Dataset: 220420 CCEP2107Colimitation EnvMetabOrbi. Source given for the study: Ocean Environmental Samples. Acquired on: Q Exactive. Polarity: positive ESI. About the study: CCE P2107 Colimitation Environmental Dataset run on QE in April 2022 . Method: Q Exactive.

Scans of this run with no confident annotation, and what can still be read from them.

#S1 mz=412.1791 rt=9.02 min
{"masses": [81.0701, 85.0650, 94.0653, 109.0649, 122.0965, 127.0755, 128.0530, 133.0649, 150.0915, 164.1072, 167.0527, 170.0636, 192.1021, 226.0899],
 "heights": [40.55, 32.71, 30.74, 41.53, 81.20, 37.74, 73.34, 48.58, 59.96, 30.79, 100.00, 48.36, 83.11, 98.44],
 "label": ["C6H9+", "C5H9O+", "C6H8N+", "C7H9O+", "C8H12N+", "C7H11O2+", "C6H10NS+", "C9H9O+", "C9H12NO+", "C10H14NO+", "C9H11OS+", "C8H12NOS+", "C11H14NO2+", "C11H16NO2S+"]}
Best ion formula, uncertain: C20H30NO6S+. Confidence 0.78.

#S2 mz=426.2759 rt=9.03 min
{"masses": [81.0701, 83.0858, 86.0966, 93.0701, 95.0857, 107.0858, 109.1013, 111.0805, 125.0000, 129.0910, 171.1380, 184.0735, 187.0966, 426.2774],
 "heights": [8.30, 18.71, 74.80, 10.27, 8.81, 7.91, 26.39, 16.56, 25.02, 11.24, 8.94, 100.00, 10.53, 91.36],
 "label": ["C6H9+", "C6H11+", "C5H12N+", "C7H9+", "C7H11+", "C8H11+", "C8H13+", "C7H11O+", "C2H6O4P+", "", "", "C5H15NO4P+", "", "precursor"]}
Best ion formula, uncertain: C23H41NO4P+. Confidence 0.53.

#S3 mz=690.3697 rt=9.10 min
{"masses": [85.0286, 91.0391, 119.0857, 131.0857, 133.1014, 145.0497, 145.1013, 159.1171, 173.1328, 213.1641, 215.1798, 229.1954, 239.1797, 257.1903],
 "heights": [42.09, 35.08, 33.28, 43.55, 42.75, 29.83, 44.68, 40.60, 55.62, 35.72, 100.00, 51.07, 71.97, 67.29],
 "label": ["C4H5O2+", "C3H7O3+", "C9H11+", "C10H11+", "C10H13+", "C6H9O4+", "C11H13+", "C12H15+", "C13H17+", "C16H21+", "C16H23+", "C17H25+", "C18H23+", "C18H25O+"]}
Best ion formula, uncertain: C33H56NO14+.

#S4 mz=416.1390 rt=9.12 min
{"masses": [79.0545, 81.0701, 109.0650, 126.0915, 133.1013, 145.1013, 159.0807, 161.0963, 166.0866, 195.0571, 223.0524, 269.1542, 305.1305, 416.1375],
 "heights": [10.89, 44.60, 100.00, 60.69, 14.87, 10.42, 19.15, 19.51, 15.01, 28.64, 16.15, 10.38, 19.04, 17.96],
 "label": ["C6H7+", "C6H9+", "C7H9O+", "C7H12NO+", "C10H13+", "C11H13+", "C11H11O+", "C11H13O+", "C9H12NO2+", "C11H12ClO+", "C12H12ClO2+", "C18H21O2+", "C18H22ClO2+", "precursor"]}
Best ion formula, uncertain: C20H28Cl2NO4+. Confidence 0.62.

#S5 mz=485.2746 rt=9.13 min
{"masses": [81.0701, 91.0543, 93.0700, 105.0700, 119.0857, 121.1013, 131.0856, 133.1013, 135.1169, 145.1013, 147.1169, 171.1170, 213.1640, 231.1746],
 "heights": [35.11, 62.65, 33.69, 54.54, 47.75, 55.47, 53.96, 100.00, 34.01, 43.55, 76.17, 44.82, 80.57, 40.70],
 "label": ["C6H9+", "C7H7+", "C7H9+", "C8H9+", "C9H11+", "C9H13+", "C10H11+", "C10H13+", "C10H15+", "C11H13+", "C11H15+", "C13H15+", "C16H21+", "C16H23O+"]}
A weak lead: MGMG 16:4, C25H40O9, [M+H]+. Confidence 0.60.

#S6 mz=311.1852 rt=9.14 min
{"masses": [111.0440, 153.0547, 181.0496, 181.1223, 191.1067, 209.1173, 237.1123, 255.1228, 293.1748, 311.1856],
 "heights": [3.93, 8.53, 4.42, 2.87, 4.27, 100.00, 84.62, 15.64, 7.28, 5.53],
 "label": ["", "C8H9O3+", "C9H9O4+", "", "C12H15O2+", "C12H17O3+", "C13H17O4+ (C4H10O lost)", "C13H19O5+ (C4H8 lost)", "C17H25O4+ (H2O lost)", "precursor"]}
C17H27O5+; most likely C17H26O5 as [M+H]+. No structure assigned. Confidence 0.83.

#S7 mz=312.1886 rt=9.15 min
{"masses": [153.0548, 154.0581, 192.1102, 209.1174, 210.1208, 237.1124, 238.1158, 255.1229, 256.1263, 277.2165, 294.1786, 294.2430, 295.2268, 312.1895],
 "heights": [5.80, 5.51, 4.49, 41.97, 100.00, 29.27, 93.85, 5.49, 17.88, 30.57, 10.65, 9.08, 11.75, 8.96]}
Best ion formula, uncertain: C17H27O5+. The selected precursor is its M+1 isotope peak.

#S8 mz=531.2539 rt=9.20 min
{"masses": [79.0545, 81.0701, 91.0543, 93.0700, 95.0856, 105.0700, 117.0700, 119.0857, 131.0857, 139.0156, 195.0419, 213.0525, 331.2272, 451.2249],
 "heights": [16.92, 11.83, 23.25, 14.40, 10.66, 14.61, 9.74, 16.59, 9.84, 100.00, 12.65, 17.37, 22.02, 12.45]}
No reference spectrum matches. Formula: undetermined. Small ions: 131.0857 C10H11+, 119.0857 C9H11+, 117.0700 C9H9+, 105.0700 C8H9+, 95.0856 C7H11+, 93.0700 C7H9+, 91.0543 C7H7+, 81.0701 C6H9+, 79.0545 C6H7+. Often a marker: 91.0543 (benzyl or tropylium); isomers are possible.

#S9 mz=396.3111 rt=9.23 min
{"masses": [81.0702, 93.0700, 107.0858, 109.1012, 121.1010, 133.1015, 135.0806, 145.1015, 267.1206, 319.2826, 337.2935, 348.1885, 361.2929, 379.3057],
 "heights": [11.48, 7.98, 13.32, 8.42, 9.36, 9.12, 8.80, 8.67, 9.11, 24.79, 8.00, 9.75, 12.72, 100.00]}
Composition C23H42NO4+; not identified further. A better scan would help confirm this.

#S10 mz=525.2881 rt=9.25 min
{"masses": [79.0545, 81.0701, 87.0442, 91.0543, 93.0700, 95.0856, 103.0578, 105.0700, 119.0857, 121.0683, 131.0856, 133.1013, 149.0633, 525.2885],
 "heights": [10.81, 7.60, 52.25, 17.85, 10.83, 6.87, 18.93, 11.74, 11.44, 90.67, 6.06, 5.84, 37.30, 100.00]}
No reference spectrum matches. Tentative formulas, best first: C28H45O7S+ (100% of fragment height). Top candidate: [M+H]+ of C28H44O7S. Under C28H45O7S+: assigned ions: 149.0633 C6H13O2S+, 133.1013 C10H13+, 131.0856 C10H11+, 121.0683 C5H13OS+, 119.0857 C9H11+, 105.0700 C8H9+, 103.0578 C5H11S+, 95.0856 C7H11+, 93.0700 C7H9+, 91.0543 C7H7+, 87.0442 C4H7O2+, 81.0701 C6H9+, 79.0545 C6H7+.

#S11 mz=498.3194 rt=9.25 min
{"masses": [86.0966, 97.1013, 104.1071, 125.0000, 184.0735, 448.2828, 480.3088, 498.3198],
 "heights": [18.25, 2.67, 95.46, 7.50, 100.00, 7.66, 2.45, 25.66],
 "label": ["C5H12N+", "", "C5H14NO+", "C2H6O4P+", "C5H15NO4P+", "C22H43NO6P+ (CH6O2 lost)", "", "precursor"]}
A weak lead: LPC 15:0;O, C23H48NO8P, [M+H]+. Confidence 0.88.

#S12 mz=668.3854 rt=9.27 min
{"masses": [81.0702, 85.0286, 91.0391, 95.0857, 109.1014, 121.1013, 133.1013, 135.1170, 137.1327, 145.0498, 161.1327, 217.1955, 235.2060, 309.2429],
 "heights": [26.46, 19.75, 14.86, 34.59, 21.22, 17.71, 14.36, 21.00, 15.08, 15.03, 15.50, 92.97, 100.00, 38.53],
 "label": ["C6H9+", "C4H5O2+", "C3H7O3+", "C7H11+", "C8H13+", "C9H13+", "C10H13+", "C10H15+", "C10H17+", "C6H9O4+", "C12H17+", "C16H25+", "C16H27O+", "C19H33O3+"]}
Best ion formula, uncertain: C31H58NO14+.

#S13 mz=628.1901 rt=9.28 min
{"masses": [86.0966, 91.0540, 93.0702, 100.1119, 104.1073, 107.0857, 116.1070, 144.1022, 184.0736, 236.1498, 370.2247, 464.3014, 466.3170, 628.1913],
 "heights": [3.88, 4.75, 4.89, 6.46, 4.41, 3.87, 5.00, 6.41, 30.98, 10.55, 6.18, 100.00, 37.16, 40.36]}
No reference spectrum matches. Formula: undetermined. Small ions: 144.1022 C7H14NO2+, 116.1070 C6H14NO+, 100.1119 C6H14N+.

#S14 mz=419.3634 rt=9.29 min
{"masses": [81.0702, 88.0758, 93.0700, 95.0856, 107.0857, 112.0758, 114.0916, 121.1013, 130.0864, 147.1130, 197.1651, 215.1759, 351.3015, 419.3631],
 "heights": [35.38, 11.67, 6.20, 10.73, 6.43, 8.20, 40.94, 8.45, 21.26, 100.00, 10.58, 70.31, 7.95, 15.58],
 "label": ["C6H9+", "C4H10NO+", "C7H9+", "C7H11+", "C8H11+", "C6H10NO+", "C6H12NO+", "C9H13+", "C6H12NO2+", "C6H15N2O2+", "C11H21N2O+", "C11H23N2O2+", "C21H39N2O2+ (C5H8 lost)", "precursor"]}
C26H47N2O2+; most likely C26H46N2O2 as [M+H]+. No structure assigned. Confidence 0.85.

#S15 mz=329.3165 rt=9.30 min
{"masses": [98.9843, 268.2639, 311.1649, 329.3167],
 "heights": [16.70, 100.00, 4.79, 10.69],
 "label": ["", "C17H34NO+ (C2H7NO lost)", "", "precursor"]}
Tentatively N,N-dimethyl-3-(tetradecanoylamino)propan-1-amine oxide, CCCCCCCCCCCCCC(=O)NCCC[N+](C)(C)[O-] or a related isomer (C19H40N2O2, [M+H]+). Confidence 0.69.
Ranked candidates for C19H40N2O2 [M+H]+: 0.69 N,N-dimethyl-3-(tetradecanoylamino)propan-1-amine oxide, CCCCCCCCCCCCCC(=O)NCCC[N+](C)(C)[O-]; 0.31 none of these

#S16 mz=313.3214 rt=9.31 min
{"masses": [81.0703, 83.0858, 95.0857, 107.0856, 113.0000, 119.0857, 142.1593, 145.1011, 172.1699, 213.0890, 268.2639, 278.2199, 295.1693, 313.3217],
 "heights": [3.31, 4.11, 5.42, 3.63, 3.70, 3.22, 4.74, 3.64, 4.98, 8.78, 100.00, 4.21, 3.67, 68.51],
 "label": ["", "C6H11+", "C7H11+", "", "", "", "C9H20N+", "", "C10H22NO+", "", "C17H34NO+ (C2H7N lost)", "", "", "precursor"]}
Tentatively N-[3-(dimethylamino)propyl]tetradecanamide, CCCCCCCCCCCCCC(=O)NCCCN(C)C or a related isomer (C19H40N2O, [M+H]+). Likely class: Fatty Acyls. Confidence 0.60.
Ranked candidates for C19H40N2O [M+H]+: 0.60 N-[3-(dimethylamino)propyl]tetradecanamide, CCCCCCCCCCCCCC(=O)NCCCN(C)C; 0.40 none of these

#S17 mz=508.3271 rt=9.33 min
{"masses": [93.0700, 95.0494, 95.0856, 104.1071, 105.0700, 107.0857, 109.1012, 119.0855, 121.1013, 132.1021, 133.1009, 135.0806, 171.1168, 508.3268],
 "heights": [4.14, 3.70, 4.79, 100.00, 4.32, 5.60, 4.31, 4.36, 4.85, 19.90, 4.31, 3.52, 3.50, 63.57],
 "label": ["C7H9+", "", "C7H11+", "C5H14NO+", "C8H9+", "C8H11+", "C8H13+", "C9H11+", "C9H13+", "C6H14NO2+", "C10H13+", "", "", "precursor"]}
Best ion formula, uncertain: C28H46NO7+. A better scan would help confirm this. Confidence 0.89.

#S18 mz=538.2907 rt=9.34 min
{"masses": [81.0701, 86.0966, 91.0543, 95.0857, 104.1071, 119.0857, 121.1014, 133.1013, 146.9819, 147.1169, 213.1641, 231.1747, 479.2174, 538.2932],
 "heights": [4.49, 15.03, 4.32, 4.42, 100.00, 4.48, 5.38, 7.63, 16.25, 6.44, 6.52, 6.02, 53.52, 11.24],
 "label": ["C6H9+", "C5H12N+", "C7H7+", "C7H11+", "C5H14NO+", "C9H11+", "C9H13+", "C10H13+", "C2H5NaO4P+", "C11H15+", "C16H21+", "C16H23O+", "C23H37NaO7P+ (C3H9N lost)", "precursor"]}
A weak lead: LPC 18:4, C26H46NO7P, [M+Na]+. Confidence 0.57.

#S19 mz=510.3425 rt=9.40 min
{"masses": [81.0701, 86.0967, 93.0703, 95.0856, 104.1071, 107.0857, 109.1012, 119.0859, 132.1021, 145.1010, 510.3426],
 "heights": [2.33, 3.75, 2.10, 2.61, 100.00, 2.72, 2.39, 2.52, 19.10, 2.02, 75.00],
 "label": ["", "", "", "", "C5H14NO+", "", "", "", "C6H14NO2+", "", "precursor"]}
[M+H]+ of C28H47NO7; probably LDGCC 18:4, CCC=CCC=CCC=CCC=CCCCCC(=O)OCC(O)COC(OCC[N+](C)(C)C)C(=O)[O-] or a near isomer. Confidence 0.75.

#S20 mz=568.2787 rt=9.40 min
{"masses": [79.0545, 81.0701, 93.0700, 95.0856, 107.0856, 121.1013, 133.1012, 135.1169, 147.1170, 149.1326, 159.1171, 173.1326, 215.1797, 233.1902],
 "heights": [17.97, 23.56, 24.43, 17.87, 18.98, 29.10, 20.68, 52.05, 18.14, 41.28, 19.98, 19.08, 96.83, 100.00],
 "label": ["C6H7+", "C6H9+", "C7H9+", "C7H11+", "C8H11+", "C9H13+", "C10H13+", "C10H15+", "C11H15+", "C11H17+", "C12H15+", "C13H17+", "C16H23+", "C16H25O+"]}
A weak lead: SQMG 16:3, C25H42O11S, [M+NH4]+. Confidence 0.73.

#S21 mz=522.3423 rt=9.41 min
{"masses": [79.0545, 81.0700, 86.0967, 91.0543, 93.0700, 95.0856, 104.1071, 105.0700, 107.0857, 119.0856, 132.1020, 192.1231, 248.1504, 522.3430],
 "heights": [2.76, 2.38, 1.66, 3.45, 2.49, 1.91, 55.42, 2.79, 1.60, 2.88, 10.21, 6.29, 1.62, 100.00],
 "label": ["C6H7+", "C6H9+", "", "C7H7+", "C7H9+", "", "C5H14NO+", "C8H9+", "", "C9H11+", "C6H14NO2+", "C8H18NO4+", "", "precursor"]}
Best ion formula, uncertain: C29H48NO7+. Confidence 0.75.

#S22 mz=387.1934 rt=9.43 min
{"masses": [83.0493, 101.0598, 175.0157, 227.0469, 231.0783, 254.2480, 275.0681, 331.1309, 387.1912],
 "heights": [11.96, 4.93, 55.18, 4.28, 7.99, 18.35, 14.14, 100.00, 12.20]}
C21H27N2O5+; most likely C21H26N2O5 as [M+H]+. No structure assigned.

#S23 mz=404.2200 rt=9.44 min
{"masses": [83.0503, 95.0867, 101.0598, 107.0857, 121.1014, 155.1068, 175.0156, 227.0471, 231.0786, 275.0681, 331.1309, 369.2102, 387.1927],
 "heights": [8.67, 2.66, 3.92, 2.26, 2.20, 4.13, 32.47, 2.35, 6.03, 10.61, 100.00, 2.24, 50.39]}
Reads as metal adduct ion. Confidence 0.57.

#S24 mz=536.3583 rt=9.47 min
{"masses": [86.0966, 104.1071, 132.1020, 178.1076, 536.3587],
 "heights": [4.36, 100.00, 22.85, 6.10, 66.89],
 "label": ["C5H12N+", "C5H14NO+", "C6H14NO2+", "C7H16NO4+", "precursor"]}
Best ion formula, uncertain: C30H50NO7+. A better scan would help confirm this. Confidence 0.87.

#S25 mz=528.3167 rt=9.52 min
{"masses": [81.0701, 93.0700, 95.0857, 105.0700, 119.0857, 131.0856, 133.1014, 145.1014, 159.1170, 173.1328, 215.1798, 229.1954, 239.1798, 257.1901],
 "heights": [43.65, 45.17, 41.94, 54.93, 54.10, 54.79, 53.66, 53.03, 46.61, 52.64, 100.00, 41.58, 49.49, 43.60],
 "label": ["C6H9+", "C7H9+", "C7H11+", "C8H9+", "C9H11+", "C10H11+", "C10H13+", "C11H13+", "C12H15+", "C13H17+", "C16H23+", "C17H25+", "C18H23+", "C18H25O+"]}
Best ion formula, uncertain: C27H46NO9+. Confidence 0.60.

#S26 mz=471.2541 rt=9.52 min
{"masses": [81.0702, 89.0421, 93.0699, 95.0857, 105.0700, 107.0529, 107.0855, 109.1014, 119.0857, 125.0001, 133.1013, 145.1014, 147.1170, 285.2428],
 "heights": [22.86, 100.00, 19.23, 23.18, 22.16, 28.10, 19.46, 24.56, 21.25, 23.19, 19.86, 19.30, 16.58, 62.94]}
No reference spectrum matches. Formula: undetermined. Small ions: 147.1170 C11H15+, 145.1014 C11H13+, 133.1013 C10H13+, 119.0857 C9H11+, 109.1014 C8H13+, 107.0855 C8H11+, 105.0700 C8H9+, 95.0857 C7H11+, 93.0699 C7H9+, 81.0702 C6H9+.

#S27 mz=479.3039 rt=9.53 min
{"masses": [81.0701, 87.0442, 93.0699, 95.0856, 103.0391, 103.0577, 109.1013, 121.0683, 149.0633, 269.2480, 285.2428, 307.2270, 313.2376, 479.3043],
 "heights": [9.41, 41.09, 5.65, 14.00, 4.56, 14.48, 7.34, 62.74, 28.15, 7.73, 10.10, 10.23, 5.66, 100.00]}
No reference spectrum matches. Tentative formulas, best first: C24H47O7S+ (95% of fragment height). Top candidate: [M+H]+ of C24H46O7S. Under C24H47O7S+: fragment formulas: 313.2376 C18H33O4+, 285.2428 C17H33O3+, 269.2480 C17H33O2+, 149.0633 C6H13O2S+, 121.0683 C5H13OS+, 109.1013 C8H13+, 103.0577 C5H11S+, 103.0391 C4H7O3+, 95.0856 C7H11+, 93.0699 C7H9+, 87.0442 C4H7O2+, 81.0701 C6H9+.

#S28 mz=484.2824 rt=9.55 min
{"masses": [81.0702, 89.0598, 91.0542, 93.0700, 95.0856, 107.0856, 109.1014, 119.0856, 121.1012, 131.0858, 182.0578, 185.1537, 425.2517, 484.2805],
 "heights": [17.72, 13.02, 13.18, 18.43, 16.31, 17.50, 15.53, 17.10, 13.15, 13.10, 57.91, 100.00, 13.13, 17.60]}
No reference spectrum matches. Tentative formulas, best first: C25H43NO6P+ (92% of fragment height). Top candidate: [M+H]+ of C25H42NO6P. Under C25H43NO6P+: main product ions: 185.1537 C11H21O2+, 182.0578 C5H13NO4P+, 131.0858 C10H11+, 121.1012 C9H13+, 119.0856 C9H11+, 109.1014 C8H13+, 107.0856 C8H11+, 95.0856 C7H11+, 93.0700 C7H9+, 91.0542 C7H7+, 81.0702 C6H9+.

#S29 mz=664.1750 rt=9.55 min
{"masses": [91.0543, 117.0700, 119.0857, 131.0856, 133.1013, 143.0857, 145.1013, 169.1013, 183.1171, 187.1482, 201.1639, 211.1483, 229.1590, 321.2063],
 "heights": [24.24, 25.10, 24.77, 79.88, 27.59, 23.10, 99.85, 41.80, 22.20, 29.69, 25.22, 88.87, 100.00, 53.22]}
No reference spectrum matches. Formula: undetermined. Small ions: 169.1013 C13H13+, 145.1013 C11H13+, 143.0857 C11H11+, 133.1013 C10H13+, 131.0856 C10H11+, 119.0857 C9H11+, 117.0700 C9H9+, 91.0543 C7H7+. Often a marker: 91.0543 (benzyl or tropylium); isomers are possible.
